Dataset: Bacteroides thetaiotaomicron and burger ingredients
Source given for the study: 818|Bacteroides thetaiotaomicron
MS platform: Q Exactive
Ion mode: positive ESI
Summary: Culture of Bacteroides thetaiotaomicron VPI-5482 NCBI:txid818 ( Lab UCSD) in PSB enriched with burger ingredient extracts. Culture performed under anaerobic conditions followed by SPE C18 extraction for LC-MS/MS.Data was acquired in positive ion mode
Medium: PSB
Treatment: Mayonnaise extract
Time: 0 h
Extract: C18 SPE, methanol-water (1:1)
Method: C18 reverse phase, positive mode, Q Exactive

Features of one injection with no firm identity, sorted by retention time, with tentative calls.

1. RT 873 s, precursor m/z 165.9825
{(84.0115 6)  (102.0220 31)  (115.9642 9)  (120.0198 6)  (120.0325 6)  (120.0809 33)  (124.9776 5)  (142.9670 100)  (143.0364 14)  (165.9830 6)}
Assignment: Probably not a sample metabolite as such: iron adduct ion, FeC5H6N2O+. Confidence 0.97.

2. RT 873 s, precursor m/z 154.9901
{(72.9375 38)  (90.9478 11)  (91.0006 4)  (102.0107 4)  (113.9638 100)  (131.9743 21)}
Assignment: Reads as inorganic or metal-containing ion. Confidence 0.80.

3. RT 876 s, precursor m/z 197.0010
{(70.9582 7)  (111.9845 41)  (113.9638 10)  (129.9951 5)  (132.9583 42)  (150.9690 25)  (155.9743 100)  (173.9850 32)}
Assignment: Reads as inorganic or metal-containing ion. Confidence 0.80.

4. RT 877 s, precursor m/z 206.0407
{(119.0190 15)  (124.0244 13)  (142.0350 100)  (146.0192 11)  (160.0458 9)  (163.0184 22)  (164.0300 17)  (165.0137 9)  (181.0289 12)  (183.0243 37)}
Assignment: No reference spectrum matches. No confident formula. Neutral losses: C2H2O to 164.0300, C2H4O2 to 146.0192.

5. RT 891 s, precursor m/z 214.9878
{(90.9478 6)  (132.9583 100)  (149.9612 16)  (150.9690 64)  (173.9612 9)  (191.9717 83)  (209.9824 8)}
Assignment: Reads as inorganic or metal-containing ion. Confidence 0.80.

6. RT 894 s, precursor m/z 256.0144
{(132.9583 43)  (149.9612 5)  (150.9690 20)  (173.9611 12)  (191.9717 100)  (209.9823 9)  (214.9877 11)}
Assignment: Reads as inorganic or metal-containing ion. Confidence 0.80.

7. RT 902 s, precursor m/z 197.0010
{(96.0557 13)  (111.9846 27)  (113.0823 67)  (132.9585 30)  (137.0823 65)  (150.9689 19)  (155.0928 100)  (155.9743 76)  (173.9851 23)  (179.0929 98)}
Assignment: Reads as inorganic or metal-containing ion. A better scan would help confirm this. Confidence 0.78.

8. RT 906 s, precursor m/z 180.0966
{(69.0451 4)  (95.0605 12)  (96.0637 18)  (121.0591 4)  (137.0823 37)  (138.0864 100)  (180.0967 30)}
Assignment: Ion formula C8H11N4O+; adduct and structure open. What was isolated is the M+1 isotope of that ion.
